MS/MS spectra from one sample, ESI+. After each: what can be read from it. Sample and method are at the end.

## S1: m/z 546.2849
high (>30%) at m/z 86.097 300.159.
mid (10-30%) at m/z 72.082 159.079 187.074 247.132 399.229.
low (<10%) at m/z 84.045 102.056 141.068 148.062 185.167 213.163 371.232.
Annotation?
Small ions: 102.056 C4H8NO2+, 86.097 C5H12N+, 84.045 C4H6NO+, 72.082 C4H10N+. Elutes at 3.5 min.

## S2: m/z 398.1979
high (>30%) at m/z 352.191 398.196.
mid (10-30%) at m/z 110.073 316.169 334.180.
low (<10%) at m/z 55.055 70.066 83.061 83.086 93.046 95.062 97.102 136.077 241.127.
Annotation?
Losses from the precursor: CH2O2 to 352.191, CH2O2 + H2O to 334.180. Small ions: 97.102 C7H13+, 95.062 C5H7N2+, 83.086 C6H11+, 83.061 C4H7N2+, 70.066 C4H8N+, 55.055 C4H7+. Elutes at 3.7 min.

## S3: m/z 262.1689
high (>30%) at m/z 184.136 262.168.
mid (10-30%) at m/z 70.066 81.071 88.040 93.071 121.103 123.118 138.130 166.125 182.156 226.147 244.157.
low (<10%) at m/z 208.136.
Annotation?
Losses from the precursor: H2O to 244.157, 2 H2O to 226.147. Small ions: 81.071 C6H9+, 70.066 C4H8N+. Elutes at 3.6 min.

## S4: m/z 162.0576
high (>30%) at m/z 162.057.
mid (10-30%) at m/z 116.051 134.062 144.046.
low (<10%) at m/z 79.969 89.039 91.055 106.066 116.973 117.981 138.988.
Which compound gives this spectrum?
Best ion formula, uncertain: C6H12NO2S+. Another ion of the same compound would help confirm this. Elutes at 3.5 min.

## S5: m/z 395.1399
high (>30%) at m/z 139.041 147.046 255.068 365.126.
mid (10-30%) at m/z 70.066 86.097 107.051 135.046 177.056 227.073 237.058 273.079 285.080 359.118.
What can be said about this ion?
Best ion formula, uncertain: C16H24N2NaO8+. Another ion of the same compound would help confirm this. Elutes at 3.5 min.

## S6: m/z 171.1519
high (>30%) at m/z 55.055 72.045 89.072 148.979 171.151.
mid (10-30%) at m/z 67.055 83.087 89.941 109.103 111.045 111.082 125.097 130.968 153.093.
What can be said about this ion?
Small ions: 125.097 C8H13O+, 111.082 C7H11O+, 89.072 C3H9N2O+, 83.087 C6H11+, 72.045 C3H6NO+, 67.055 C5H7+, 55.055 C4H7+. Elutes at 3.6 min.

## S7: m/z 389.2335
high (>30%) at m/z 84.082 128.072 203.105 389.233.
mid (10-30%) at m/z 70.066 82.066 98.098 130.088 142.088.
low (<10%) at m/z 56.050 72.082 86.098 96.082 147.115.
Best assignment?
Small ions: 98.098 C6H12N+, 86.098 C5H12N+, 84.082 C5H10N+, 82.066 C5H8N+, 72.082 C4H10N+, 70.066 C4H8N+. Elutes at 3.5 min.

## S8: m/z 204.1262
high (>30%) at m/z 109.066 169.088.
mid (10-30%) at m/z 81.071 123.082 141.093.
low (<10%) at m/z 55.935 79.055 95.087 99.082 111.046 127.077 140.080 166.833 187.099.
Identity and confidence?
Losses from the precursor: H2O + NH3 to 169.088. Small ions: 99.082 C6H11O+, 81.071 C6H9+. Elutes at 3.5 min.

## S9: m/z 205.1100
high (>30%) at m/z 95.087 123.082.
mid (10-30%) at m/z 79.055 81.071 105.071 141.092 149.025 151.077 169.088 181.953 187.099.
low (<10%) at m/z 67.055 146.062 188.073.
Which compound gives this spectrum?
Losses from the precursor: H2O to 187.099, 2 H2O to 169.088, 3 H2O to 151.077. Small ions: 95.087 C7H11+, 81.071 C6H9+, 67.055 C5H7+. Elutes at 3.5 min.

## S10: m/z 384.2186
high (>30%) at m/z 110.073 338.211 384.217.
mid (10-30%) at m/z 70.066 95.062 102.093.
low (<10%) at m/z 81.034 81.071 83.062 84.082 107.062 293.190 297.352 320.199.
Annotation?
Losses from the precursor: CH2O2 to 338.211. Small ions: 102.093 C5H12NO+, 95.062 C5H7N2+, 84.082 C5H10N+, 81.071 C6H9+, 81.034 C5H5O+, 70.066 C4H8N+. Elutes at 3.6 min.

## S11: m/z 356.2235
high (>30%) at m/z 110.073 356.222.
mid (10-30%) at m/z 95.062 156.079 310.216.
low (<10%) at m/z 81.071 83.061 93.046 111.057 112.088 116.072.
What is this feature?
Losses from the precursor: CH2O2 to 310.216. Small ions: 95.062 C5H7N2+, 83.061 C4H7N2+. Elutes at 3.5 min.

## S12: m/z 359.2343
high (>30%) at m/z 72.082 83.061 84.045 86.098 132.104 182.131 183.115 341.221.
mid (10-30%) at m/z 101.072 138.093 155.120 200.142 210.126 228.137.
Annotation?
Small ions: 101.072 C4H9N2O+, 86.098 C5H12N+, 84.045 C4H6NO+, 83.061 C4H7N2+, 72.082 C4H10N+. Elutes at 3.7 min.

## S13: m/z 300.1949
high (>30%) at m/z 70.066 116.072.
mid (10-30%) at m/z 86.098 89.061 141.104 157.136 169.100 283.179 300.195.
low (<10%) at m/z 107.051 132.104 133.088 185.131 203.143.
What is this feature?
Likely formula C14H25N3O4 ([M+H]+, ion C14H26N3O4+). A better scan would help confirm this. (p = 0.79). Elutes at 3.6 min.
Annotated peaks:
- 300.195 C14H26N3O4+ (precursor)
- 86.098 C5H12N+
- 70.066 C4H8N+
Structure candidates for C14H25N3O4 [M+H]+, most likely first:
- Ala-Ile-Pro, CCC(C)C(NC(=O)C(C)N)C(=O)N1CCCC1C(=O)O: 8%
- Ala-Leu-Pro, CC(C)CC(NC(=O)C(C)N)C(=O)N1CCCC1C(=O)O: 7%
- other: 85%

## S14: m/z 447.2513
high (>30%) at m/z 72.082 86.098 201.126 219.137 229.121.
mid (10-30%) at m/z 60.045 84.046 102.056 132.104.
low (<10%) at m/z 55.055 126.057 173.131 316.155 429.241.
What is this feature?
Small ions: 86.098 C5H12N+, 84.046 C4H6NO+, 72.082 C4H10N+, 60.045 C2H6NO+, 55.055 C4H7+. Formula candidates: C24H35N2O6+, score 0.23. Elutes at 3.6 min.

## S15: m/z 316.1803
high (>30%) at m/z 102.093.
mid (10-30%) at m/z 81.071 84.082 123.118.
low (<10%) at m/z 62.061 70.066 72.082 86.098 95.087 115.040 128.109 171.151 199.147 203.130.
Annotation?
Small ions: 102.093 C5H12NO+, 86.098 C5H12N+, 84.082 C5H10N+, 81.071 C6H9+, 72.082 C4H10N+, 62.061 C2H8NO+. Elutes at 3.7 min.

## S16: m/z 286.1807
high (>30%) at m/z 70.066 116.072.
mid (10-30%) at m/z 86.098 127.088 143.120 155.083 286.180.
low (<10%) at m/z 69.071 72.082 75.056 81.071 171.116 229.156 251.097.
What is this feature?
Best ion formula, uncertain: C18H24NO2+. The call may need more than this one scan. (p = 0.58). Elutes at 3.5 min.
Annotated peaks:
- 286.180 C18H24NO2+ (precursor)
- 86.098 C5H12N+
- 70.066 C4H8N+

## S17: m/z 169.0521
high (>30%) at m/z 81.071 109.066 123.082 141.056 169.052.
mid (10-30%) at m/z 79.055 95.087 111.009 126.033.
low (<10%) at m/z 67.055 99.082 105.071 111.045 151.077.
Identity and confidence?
Losses from the precursor: CO to 141.056. Small ions: 81.071 C6H9+, 79.055 C6H7+, 67.055 C5H7+. Elutes at 3.5 min.

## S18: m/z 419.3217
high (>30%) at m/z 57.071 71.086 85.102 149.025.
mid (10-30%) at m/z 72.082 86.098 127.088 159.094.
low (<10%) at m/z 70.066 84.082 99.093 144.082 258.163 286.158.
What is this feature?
Small ions: 144.082 C10H10N+, 127.088 C6H11N2O+, 86.098 C5H12N+, 85.102 C6H13+, 84.082 C5H10N+, 72.082 C4H10N+, 71.086 C5H11+, 70.066 C4H8N+, 57.071 C4H9+. Elutes at 3.6 min.

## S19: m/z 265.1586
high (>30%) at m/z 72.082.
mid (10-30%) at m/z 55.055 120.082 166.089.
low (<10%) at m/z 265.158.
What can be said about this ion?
Best ion formula, uncertain: C11H25N2O3S+. (p = 0.57). Elutes at 3.7 min.
Annotated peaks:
- 265.158 C11H25N2O3S+ (precursor)
- 166.089 C6H16NO2S+ (C5H9NO lost)
- 72.082 C4H10N+
- 55.055 C4H7+

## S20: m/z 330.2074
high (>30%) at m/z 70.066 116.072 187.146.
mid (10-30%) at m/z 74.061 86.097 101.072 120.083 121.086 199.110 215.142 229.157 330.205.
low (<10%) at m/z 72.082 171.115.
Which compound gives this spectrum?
Best ion formula, uncertain: C20H28NO3+. (p = 0.73). Elutes at 3.6 min.
Annotated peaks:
- 330.205 C20H28NO3+ (precursor)
- 229.157 C16H21O+
- 215.142 C15H19O+
- 121.086 C5H13O3+
- 86.097 C5H12N+
- 74.061 C3H8NO+
- 72.082 C4H10N+
- 70.066 C4H8N+

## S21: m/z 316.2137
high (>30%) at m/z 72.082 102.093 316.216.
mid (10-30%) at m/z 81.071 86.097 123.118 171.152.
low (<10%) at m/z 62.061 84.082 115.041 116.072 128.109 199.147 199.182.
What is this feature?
Small ions: 116.072 C5H10NO2+, 102.093 C5H12NO+, 86.097 C5H12N+, 84.082 C5H10N+, 81.071 C6H9+, 72.082 C4H10N+, 62.061 C2H8NO+. Formula candidates: C16H30NO5+, score 0.29. Elutes at 3.7 min.

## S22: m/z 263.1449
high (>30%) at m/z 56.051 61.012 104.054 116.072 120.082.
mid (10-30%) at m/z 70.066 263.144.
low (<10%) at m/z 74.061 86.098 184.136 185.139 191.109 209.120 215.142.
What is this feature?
The ion is C11H23N2O3S+. A better scan would help confirm this. Elutes at 3.6 min.

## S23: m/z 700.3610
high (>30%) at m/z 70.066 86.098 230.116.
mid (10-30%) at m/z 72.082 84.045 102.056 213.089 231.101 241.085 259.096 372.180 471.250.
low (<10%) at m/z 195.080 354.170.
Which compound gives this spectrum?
Small ions: 102.056 C4H8NO2+, 86.098 C5H12N+, 84.045 C4H6NO+, 72.082 C4H10N+, 70.066 C4H8N+. Elutes at 3.7 min.

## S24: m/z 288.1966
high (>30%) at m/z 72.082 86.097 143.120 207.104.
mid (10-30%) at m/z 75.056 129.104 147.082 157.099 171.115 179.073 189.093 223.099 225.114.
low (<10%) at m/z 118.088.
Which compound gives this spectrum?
Small ions: 86.097 C5H12N+, 75.056 C2H7N2O+, 72.082 C4H10N+. Elutes at 3.7 min.

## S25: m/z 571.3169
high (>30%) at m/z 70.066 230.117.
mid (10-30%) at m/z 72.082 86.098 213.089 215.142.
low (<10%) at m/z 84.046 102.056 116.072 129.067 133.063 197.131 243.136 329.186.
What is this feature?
Small ions: 86.098 C5H12N+, 84.046 C4H6NO+, 72.082 C4H10N+, 70.066 C4H8N+. Elutes at 3.6 min.

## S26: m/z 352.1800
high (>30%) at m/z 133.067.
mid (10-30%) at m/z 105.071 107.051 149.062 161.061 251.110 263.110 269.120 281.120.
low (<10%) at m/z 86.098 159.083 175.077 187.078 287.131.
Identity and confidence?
Small ions: 105.071 C8H9+, 86.098 C5H12N+. Elutes at 3.7 min.

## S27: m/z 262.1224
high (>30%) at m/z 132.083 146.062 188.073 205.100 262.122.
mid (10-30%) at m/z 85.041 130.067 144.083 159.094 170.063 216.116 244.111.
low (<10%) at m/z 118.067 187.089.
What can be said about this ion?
Best ion formula, uncertain: C10H20N3O3S+. (p = 0.73). Elutes at 3.5 min.
Annotated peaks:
- 262.122 C10H20N3O3S+ (precursor)
- 244.111 C10H18N3O2S+ (H2O lost)
- 216.116 C9H18N3OS+ (CH2O2 lost)
- 205.100 C8H17N2O2S+ (C2H3NO lost)
- 188.073 C8H14NO2S+ (C2H6N2O lost)
- 187.089 C8H15N2OS+ (C2H5NO2 lost)
- 170.063 C8H12NOS+ (C2H8N2O2 lost)
- 159.094 C7H15N2S+
- 85.041 C3H5N2O+

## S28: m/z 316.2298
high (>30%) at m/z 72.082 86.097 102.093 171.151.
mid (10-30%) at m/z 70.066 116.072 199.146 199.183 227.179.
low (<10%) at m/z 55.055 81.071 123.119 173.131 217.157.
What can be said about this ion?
Small ions: 102.093 C5H12NO+, 86.097 C5H12N+, 81.071 C6H9+, 72.082 C4H10N+, 70.066 C4H8N+, 55.055 C4H7+. Formula candidates: C20H30NO2+, score 0.36. Elutes at 3.6 min.

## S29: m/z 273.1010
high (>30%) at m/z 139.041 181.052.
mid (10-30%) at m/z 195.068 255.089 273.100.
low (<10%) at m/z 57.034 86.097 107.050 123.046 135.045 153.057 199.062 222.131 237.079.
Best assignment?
Losses from the precursor: H2O to 255.089. Formula candidates: C11H18N2O4P+, score 0.70. If right, neutral C11H17N2O4P, [M+H]+. Assuming C11H18N2O4P+: peaks explained: 255.089 C11H16N2O3P+, 86.097 C5H12N+, 57.034 C3H5O+. Elutes at 3.6 min.

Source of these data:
Organism: Mus musculus
Instrument: Q Exactive
Project: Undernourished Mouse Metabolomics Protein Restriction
